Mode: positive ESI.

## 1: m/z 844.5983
311.2937	100	C20H39O2+
89.0597	14	C4H9O2+
103.0389	12	C4H7O3+
133.0858	9
312.2971	7
87.0441	5	C4H7O2+
Annotation: Tentatively CCCCCCCCCCCCCCCCCC(=O)OCCOCCOCCOCCOCCOCCOCCOCCOCCOCCOCCOCC(=O)O or a related isomer (C42H82O15, [M+NH4]+). Class: Carboxylic acids and derivatives. tR 507 s.
Chance of each structure for C42H82O15 [M+NH4]+: CCCCCCCCCCCCCCCCCC(=O)OCCOCCOCCOCCOCCOCCOCCOCCOCCOCCOCCOCC(=O)O (0.69) | something else (0.31)

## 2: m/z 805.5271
805.5283	100	C40H78NaO14+ precursor
495.2390	16	C20H40NaO12+
89.0596	13	C4H9O2+
133.0861	8
437.2378	7
747.5240	6
87.0440	5	C4H7O2+
375.1986	3
57.0703	2	C4H9+
312.2982	2
363.1609	2
393.2100	2
451.2184	2	C20H35O11+
313.3016	2
177.1123	2	C8H17O4+
667.1563	2
95.0855	2	C7H11+
85.1014	1	C6H13+
521.2565	1	C22H42NaO12+
71.0858	1	C5H11+
314.3059	1
539.2709	1	C24H43O13+
Annotation: Tentatively CCCCCCCCCCCCCCCCCC(=O)OCCOCCOCCOCCOCCOCCOCCOCCOCCOCCOCC(=O)O or a related isomer (C40H78O14, [M+Na]+). tR 507 s.
Chance of each structure for C40H78O14 [M+Na]+: CCCCCCCCCCCCCCCCCC(=O)OCCOCCOCCOCCOCCOCCOCCOCCOCCOCCOCC(=O)O (0.54) | something else (0.46)

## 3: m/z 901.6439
311.2937	100	C20H39O2+
89.0597	27	C4H9O2+
133.0858	13
312.2968	9
87.0441	5	C4H7O2+
Annotation: Tentative composition C46H93O16+. tR 507 s.
Chance of each structure for C46H92O16 [M+H]+: CCCCCCCCCCCCCCCCCC(=O)OCCOCCOCCOCCOCCOCCOCCOCCOCCOCCOCCOCCOCCOCCO (0.49) | something else (0.51)

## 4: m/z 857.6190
311.2938	100	C20H39O2+
89.0597	23	C4H9O2+
133.0859	13
312.2970	8
87.0441	3
Annotation: Tentative composition C44H89O15+. tR 508 s.

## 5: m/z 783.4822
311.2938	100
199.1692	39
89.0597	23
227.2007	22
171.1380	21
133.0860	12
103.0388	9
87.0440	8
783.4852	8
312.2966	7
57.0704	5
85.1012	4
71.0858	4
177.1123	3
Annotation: Low-mass fragments fit 103.0388 C4H7O3+, 89.0597 C4H9O2+, 87.0440 C4H7O2+, 57.0704 C4H9+. Commonly read as 89.0597 (polyethylene glycol unit), though other structures fit. tR 508 s.

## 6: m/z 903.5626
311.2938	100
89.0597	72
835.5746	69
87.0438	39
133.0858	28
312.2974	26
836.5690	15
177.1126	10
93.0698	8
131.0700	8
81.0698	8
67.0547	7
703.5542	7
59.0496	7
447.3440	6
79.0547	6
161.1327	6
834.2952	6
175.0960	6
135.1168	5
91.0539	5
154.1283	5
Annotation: Low-mass fragments fit 161.1327 C12H17+, 135.1168 C10H15+, 93.0698 C7H9+, 91.0539 C7H7+, 89.0597 C4H9O2+, 87.0438 C4H7O2+, 81.0698 C6H9+, 79.0547 C6H7+, 67.0547 C5H7+, 59.0496 C3H7O+. Commonly read as 89.0597 (polyethylene glycol unit), though other structures fit. tR 509 s.

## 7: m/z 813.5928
311.2937	100	C20H39O2+
89.0597	21	C4H9O2+
133.0858	12
312.2970	8
Annotation: Tentatively CCCCCCCCCCCCCCCCCC(=O)OCCOCCOCCOCCOCCOCCOCCOCCOCCOCCOCCOCCO or a related isomer (C42H84O14, [M+H]+). Class: Fatty Acyls. tR 509 s.
Chance of each structure for C42H84O14 [M+H]+: CCCCCCCCCCCCCCCCCC(=O)OCCOCCOCCOCCOCCOCCOCCOCCOCCOCCOCCOCCO (0.68) | something else (0.32)

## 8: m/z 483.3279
483.3290	100	C25H48NaO7+ precursor
227.2007	14	C14H27O2+
228.2035	2
357.2093	2
Annotation: Tentative composition C25H48NaO7+. tR 510 s.

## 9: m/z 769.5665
311.2936	100	C20H39O2+
89.0597	20	C4H9O2+
133.0858	10
312.2969	8
Annotation: Tentatively CCCCCCCCCCCCCCCCCC(=O)OCCOCCOCCOCCOCCOCCOCCOCCOCCOCCOCCO or a related isomer (C40H80O13, [M+H]+). tR 510 s.
Chance of each structure for C40H80O13 [M+H]+: CCCCCCCCCCCCCCCCCC(=O)OCCOCCOCCOCCOCCOCCOCCOCCOCCOCCOCCO (0.67) | something else (0.33)

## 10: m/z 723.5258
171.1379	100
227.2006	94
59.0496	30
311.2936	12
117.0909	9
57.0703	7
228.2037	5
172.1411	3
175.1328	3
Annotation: Low-mass fragments fit 59.0496 C3H7O+, 57.0703 C4H9+. Ranked ion formulas (unconfirmed): C38H75O12+ 0.23. tR 514 s.

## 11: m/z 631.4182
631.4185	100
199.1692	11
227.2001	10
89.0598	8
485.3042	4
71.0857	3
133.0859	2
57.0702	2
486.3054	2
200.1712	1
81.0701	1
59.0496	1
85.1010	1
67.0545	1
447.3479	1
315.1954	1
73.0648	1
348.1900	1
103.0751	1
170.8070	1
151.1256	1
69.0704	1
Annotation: Low-mass fragments fit 89.0598 C4H9O2+, 85.1010 C6H13+, 81.0701 C6H9+, 71.0857 C5H11+, 69.0704 C5H9+, 67.0545 C5H7+, 59.0496 C3H7O+, 57.0702 C4H9+. Commonly read as 89.0598 (polyethylene glycol unit), though other structures fit. tR 515 s.

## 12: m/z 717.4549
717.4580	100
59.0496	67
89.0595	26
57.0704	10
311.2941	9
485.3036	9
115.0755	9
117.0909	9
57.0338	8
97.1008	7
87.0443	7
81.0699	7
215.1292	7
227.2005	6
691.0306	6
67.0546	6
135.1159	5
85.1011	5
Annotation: Low-mass fragments fit 97.1008 C7H13+, 89.0595 C4H9O2+, 87.0443 C4H7O2+, 85.1011 C6H13+, 81.0699 C6H9+, 67.0546 C5H7+, 59.0496 C3H7O+, 57.0704 C4H9+, 57.0338 C3H5O+. Commonly read as 89.0595 (polyethylene glycol unit), though other structures fit. tR 517 s.

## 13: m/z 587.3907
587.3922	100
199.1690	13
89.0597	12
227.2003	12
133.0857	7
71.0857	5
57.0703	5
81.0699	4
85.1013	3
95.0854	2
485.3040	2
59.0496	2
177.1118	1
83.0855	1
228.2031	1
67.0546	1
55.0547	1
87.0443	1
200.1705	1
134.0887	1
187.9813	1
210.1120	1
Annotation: Low-mass fragments fit 95.0854 C7H11+, 89.0597 C4H9O2+, 87.0443 C4H7O2+, 85.1013 C6H13+, 83.0855 C6H11+, 81.0699 C6H9+, 71.0857 C5H11+, 67.0546 C5H7+, 59.0496 C3H7O+, 57.0703 C4H9+, 55.0547 C4H7+. Commonly read as 89.0597 (polyethylene glycol unit), though other structures fit. Ranked ion formulas (unconfirmed): C35H55O7+ 0.21. tR 519 s.

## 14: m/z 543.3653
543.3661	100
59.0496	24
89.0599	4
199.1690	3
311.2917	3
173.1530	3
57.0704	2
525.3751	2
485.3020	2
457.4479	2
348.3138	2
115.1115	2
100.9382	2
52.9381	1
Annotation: Low-mass fragments fit 89.0599 C4H9O2+, 59.0496 C3H7O+, 57.0704 C4H9+. Commonly read as 89.0599 (polyethylene glycol unit), though other structures fit. tR 520 s.

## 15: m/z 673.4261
673.4326	100	C34H66KO10+ precursor
613.4278	37
89.0597	12
59.0496	11	C3H7O+
81.0699	6	C6H9+
95.0855	6	C7H11+
227.2006	5	C14H27O2+
109.1012	5	C8H13+
67.0548	5	C5H7+
87.0441	5	C4H7O2+
121.1016	4	C9H13+
97.1016	4	C7H13+
311.2917	3
294.3670	3
79.0541	3	C6H7+
123.1171	3	C9H15+
83.0108	3
222.8008	3
651.4630	3
57.0702	3	C4H9+
71.0859	3	C5H11+
133.0856	3
Annotation: Tentative composition C34H66KO10+. This ion alone may not settle the call. tR 520 s.

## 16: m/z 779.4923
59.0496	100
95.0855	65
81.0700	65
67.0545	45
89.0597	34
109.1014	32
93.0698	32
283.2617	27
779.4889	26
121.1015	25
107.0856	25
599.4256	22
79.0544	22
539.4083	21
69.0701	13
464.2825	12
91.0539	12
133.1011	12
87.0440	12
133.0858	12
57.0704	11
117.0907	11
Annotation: Losses from the precursor: C6H12O6 to 599.4256. Low-mass fragments fit 121.1015 C9H13+, 109.1014 C8H13+, 107.0856 C8H11+, 95.0855 C7H11+, 93.0698 C7H9+, 91.0539 C7H7+, 89.0597 C4H9O2+, 87.0440 C4H7O2+, 81.0700 C6H9+, 79.0544 C6H7+, 69.0701 C5H9+, 67.0545 C5H7+, 59.0496 C3H7O+, 57.0704 C4H9+. Commonly read as 89.0597 (polyethylene glycol unit), though other structures fit. tR 521 s.

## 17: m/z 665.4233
665.4215	100	C35H62NaO10+ precursor
95.0855	61	C7H11+
81.0700	50	C6H9+
67.0546	40	C5H7+
605.3993	38	C33H58NaO8+ loss of C2H4O2
227.2012	38	C14H27O2+
89.0596	32
485.3618	32	C29H50NaO4+
113.0596	31	C6H9O2+
121.1011	30	C9H13+
109.1012	26	C8H13+
107.0856	25	C8H11+
93.0698	23	C7H9+
545.3812	23
135.1166	21	C10H15+
87.0440	20	C4H7O2+
311.2950	11	C20H39O2+
59.0496	10	C3H7O+
133.0859	10
149.1327	10	C11H17+
133.1011	10
69.0703	10	C5H9+
Annotation: Tentative composition C35H62NaO10+. tR 521 s.

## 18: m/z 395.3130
395.3134	100	C22H44NaO4+ precursor
227.2014	34	C14H27O2+
285.3011	4
271.8069	4
199.8606	4
228.2045	4
70.8818	3
186.1818	3
Annotation: Likely 2-(2-hydroxyethoxy)ethyl octadecanoate, CCCCCCCCCCCCCCCCCC(=O)OCCOCCO or a close isomer (C22H44O4, [M+Na]+). Class: Fatty Acyls. This ion alone may not settle the call. tR 525 s.

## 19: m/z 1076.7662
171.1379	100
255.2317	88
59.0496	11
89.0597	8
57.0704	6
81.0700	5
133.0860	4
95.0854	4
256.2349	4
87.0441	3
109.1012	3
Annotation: Low-mass fragments fit 89.0597 C4H9O2+, 59.0496 C3H7O+, 57.0704 C4H9+. tR 525 s.

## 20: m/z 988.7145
199.1691	100	C12H23O2+
227.2006	96	C14H27O2+
171.1379	45	C10H19O2+
255.2316	38	C16H31O2+
57.0703	6	C4H9+
89.0597	6	C4H9O2+
95.0855	4	C7H11+
71.0857	4
228.2039	4
200.1726	3
Annotation: Likely formula C50H98O17 ([M+NH4]+, ion C50H102NO17+). tR 527 s.
Chance of each structure for C50H98O17 [M+NH4]+: CCCCCCCCCCCC(=O)OCCOCCOCCOCCOCCOCCOCCOCCOCCOCCOCCOCCOCCOCCOC(=O)CCCCCCCCC (in silico) (0.16) | something else (0.84)

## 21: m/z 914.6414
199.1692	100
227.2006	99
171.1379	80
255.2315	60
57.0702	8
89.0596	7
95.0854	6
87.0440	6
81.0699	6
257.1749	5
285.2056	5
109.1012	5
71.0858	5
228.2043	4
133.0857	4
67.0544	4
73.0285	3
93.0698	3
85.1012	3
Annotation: Low-mass fragments fit 95.0854 C7H11+, 89.0596 C4H9O2+, 87.0440 C4H7O2+, 81.0699 C6H9+, 57.0702 C4H9+. tR 528 s.

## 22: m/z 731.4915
731.4913	100	C37H72NaO12+ precursor
227.2005	11	C14H27O2+
59.0495	6	C3H7O+
89.0596	5	C4H9O2+
87.0440	4	C4H7O2+
255.2318	2	C16H31O2+
71.0859	2	C5H11+
447.2177	2	C19H36NaO10+
109.1017	1	C8H13+
73.0289	1	C3H5O2+
537.0589	1
133.0857	1
115.0757	1	C6H11O2+
113.0596	1	C6H9O2+
282.0536	1
297.0373	1
57.0705	1	C4H9+
117.0912	1	C6H13O2+
95.0855	1	C7H11+
163.8049	1
145.9138	1
Annotation: Likely formula C37H72O12 ([M+Na]+, ion C37H72NaO12+). This ion alone may not settle the call. tR 528 s.

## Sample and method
Organism: Homo sapiens
Instrument: Q Exactive
Study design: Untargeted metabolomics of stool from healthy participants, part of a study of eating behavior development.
Clinical group: healthy
Extract: ethanol-water (9:1)
Material: stool
Method: C18 RP-UHPLC, Q Exactive, positive mode
Study: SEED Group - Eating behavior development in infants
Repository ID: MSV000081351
